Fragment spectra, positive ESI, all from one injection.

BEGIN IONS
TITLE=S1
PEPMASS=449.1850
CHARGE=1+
57.071 84 C4H9+
67.055 45 C5H7+
75.000 51
83.050 517 C5H7O+
97.005 161 CH6O3P+
117.010 999
147.020 275 C5H8O3P+
147.117 42 C11H15+
149.036 91 C5H10O3P+
159.020 74 C6H8O3P+
165.031 237 C5H10O4P+
179.046 46 C6H12O4P+
213.007 52 C5H11O5P2+
243.018 560 C6H13O6P2+
361.096 42
417.159 107 C19H31O6P2+
449.186 342 C20H35O7P2+ (precursor)
END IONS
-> Tentative composition C20H35O7P2+. Confidence 0.58. RT = 3.0 min

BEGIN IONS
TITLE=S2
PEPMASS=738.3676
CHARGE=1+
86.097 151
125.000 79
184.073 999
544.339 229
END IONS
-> Fragments with one fitting formula: 86.097 C5H12N+. RT = 3.0 min

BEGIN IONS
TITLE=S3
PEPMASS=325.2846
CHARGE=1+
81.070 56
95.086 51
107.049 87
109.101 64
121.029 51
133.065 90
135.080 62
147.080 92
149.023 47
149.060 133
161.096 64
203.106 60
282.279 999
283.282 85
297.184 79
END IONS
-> Fragments with one fitting formula: 109.101 C8H13+, 107.049 C7H7O+, 95.086 C7H11+, 81.070 C6H9+. RT = 3.1 min

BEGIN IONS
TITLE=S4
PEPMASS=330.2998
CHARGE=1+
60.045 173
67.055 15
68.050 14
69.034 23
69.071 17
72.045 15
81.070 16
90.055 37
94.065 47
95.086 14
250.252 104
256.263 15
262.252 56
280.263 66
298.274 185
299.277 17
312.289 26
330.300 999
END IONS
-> Likely formula C19H39NO3 ([M+H]+, ion C19H40NO3+). RT = 3.1 min

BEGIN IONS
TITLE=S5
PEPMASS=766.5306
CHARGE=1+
57.071 146 C4H9+
59.050 156 C3H7O+
71.086 259 C5H11+
85.102 148 C6H13+
87.045 243 C4H7O2+
89.060 999 C4H9O2+
92.019 51
121.065 159 C8H9O+
131.070 50 C6H11O3+
133.086 453 C6H13O3+
147.080 52 C10H11O+
165.091 50 C10H13O2+
175.097 56 C8H15O4+
177.112 123 C8H17O4+
247.205 194
291.232 159 C19H31O2+
749.503 175
766.531 459 C39H76NO13+ (precursor)
END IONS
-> Tentatively CCCCCCCCCc1ccc(OCCOCCOCCOCCOCCOCCOCCOCCOCCOCCOCCOCCO)cc1 or a related isomer (C39H72O13, [M+NH4]+). Confidence 0.52. RT = 3.1 min.
Structure candidates for C39H72O13 [M+NH4]+, most likely first: CCCCCCCCCc1ccc(OCCOCCOCCOCCOCCOCCOCCOCCOCCOCCOCCOCCO)cc1, p=0.33; CCCCCCC(C)(C)c1ccc(OCCOCCOCCOCCOCCOCCOCCOCCOCCOCCOCCOCCO)cc1, p=0.04; none of these, p=0.63

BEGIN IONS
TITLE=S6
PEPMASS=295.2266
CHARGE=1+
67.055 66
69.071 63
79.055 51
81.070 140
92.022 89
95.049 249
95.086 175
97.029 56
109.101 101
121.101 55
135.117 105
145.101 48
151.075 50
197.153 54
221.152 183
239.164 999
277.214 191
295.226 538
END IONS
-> Composition C18H31O3+; not identified further. RT = 3.1 min

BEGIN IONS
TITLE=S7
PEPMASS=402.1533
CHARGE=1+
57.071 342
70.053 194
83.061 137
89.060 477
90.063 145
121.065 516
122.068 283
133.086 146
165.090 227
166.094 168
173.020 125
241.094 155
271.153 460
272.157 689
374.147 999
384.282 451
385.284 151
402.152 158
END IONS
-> Fragments with one fitting formula: 133.086 C6H13O3+, 121.065 C8H9O+, 89.060 C4H9O2+, 83.061 C4H7N2+. Candidate ion formulas, none certain: C15H25N5O6P+ (score 0.08, explains 80%). RT = 3.1 min

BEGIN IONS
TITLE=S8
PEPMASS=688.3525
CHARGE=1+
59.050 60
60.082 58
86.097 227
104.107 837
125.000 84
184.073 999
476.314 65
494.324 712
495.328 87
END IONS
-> Fragments with one fitting formula: 104.107 C5H14NO+, 86.097 C5H12N+. RT = 3.1 min

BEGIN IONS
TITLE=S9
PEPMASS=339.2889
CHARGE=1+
67.055 104 C5H7+
69.071 511 C5H9+
81.070 224 C6H9+
83.086 301 C6H11+
95.086 499 C7H11+
97.102 202 C7H13+
107.086 256 C8H11+
109.101 999 C8H13+
111.081 211 C7H11O+
121.101 253 C9H13+
123.117 401 C9H15+
137.096 241 C9H13O+
137.133 191 C10H17+
149.060 236
149.132 229 C11H17+
151.148 249 C11H19+
321.278 866
339.289 548 C21H39O3+ (precursor)
END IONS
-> Likely formula C21H38O3 ([M+H]+, ion C21H39O3+). Confidence 0.75. RT = 3.1 min

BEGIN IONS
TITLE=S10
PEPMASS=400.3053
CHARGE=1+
57.071 320 C4H9+
85.029 268 C4H5O2+
86.032 58
89.060 473
93.070 95 C7H9+
121.065 623 C8H9O+
133.086 176
147.080 56 C10H11O+
165.091 277 C10H13O2+
209.117 84 C12H17O3+
233.190 47
271.154 999
272.155 54
383.279 433
384.286 52
END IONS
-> Composition C22H42NO5+; not identified further. Class: Benzene and substituted derivatives. Confidence 1.00. RT = 3.1 min

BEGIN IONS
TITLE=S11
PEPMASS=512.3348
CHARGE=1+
57.071 48 C4H9+
60.082 72 C3H10N+
71.086 56 C5H11+
86.097 271 C5H12N+
104.107 734 C5H14NO+
125.000 139 C2H6O4P+
184.073 999 C5H15NO4P+
471.166 362
472.172 45
494.325 43 C24H49NO7P+
512.334 462 C24H51NO8P+ (precursor)
END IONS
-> Tentatively the lipid LPC 16:0;O (C24H50NO8P, [M+H]+). Confidence 0.91. RT = 3.1 min

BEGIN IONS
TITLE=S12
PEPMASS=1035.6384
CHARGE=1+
81.070 72 C6H9+
86.097 416 C5H12N+
89.060 75
92.023 74
95.086 77 C7H11+
104.107 999 C5H14NO+
146.982 894
311.258 89 C19H35O3+
337.273 220
359.255 60 C18H35N2O5+
457.232 658 C18H38N2O9P+
458.238 60
483.248 386 C20H40N2O9P+
516.306 618
517.310 64
542.321 554
543.326 67
1035.638 819 C52H97N2O14P2+ (precursor)
END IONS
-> Tentatively the lipid LPC 18:3 (C26H48NO7P, [2M+H]+). Another ion of the same compound would help confirm this. Confidence 0.56. RT = 3.1 min

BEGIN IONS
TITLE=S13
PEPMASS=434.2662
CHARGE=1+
67.055 279 C5H7+
69.071 78 C5H9+
81.070 332 C6H9+
83.086 86 C6H11+
91.055 71 C7H7+
93.070 88 C7H9+
95.086 330 C7H11+
98.984 347 H4O4P+
109.101 188 C8H13+
121.101 91 C9H13+
123.117 89 C9H15+
133.101 85 C10H13+
135.116 70 C10H15+
155.010 999 C3H8O5P+
161.132 68 C12H17+
245.226 237
263.236 668
417.238 83
END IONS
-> Tentative composition C21H41NO6P+. Confidence 0.53. RT = 3.1 min.
Structure candidates for C21H37O6P [M+NH4]+, most likely first: CPA(18:2(9Z,12Z)/0:0), CCCCCC=CCC=CCCCCCCCC(=O)OCC1COP(=O)(O)O1, p=0.44; none of these, p=0.56

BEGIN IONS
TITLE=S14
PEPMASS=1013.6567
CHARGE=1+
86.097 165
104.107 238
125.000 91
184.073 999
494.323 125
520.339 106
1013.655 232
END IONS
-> Fragments with one fitting formula: 104.107 C5H14NO+, 86.097 C5H12N+. RT = 3.1 min

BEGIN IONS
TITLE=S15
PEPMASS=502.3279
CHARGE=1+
67.055 132 C5H7+
69.071 53 C5H9+
71.074 81
79.055 67 C6H7+
81.070 140 C6H9+
86.097 740 C5H12N+
91.055 65 C7H7+
93.070 80 C7H9+
95.086 104 C7H11+
105.070 47 C8H9+
119.086 51 C9H11+
125.000 197 C2H6O4P+
163.015 217 C5H8O4P+
184.073 84 C5H15NO4P+
361.273 345 C23H37O3+
362.276 48
443.254 90
502.329 999 C26H49NO6P+ (precursor)
END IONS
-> Tentative composition C26H49NO6P+. This scan alone may not settle the call. Confidence 0.83. RT = 3.1 min

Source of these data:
Organism or sample type: Homo sapiens
MS platform: Q-Exactive MS
Study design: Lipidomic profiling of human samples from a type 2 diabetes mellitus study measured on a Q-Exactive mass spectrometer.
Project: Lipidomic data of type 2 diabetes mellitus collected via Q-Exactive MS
Tags: metabolomics
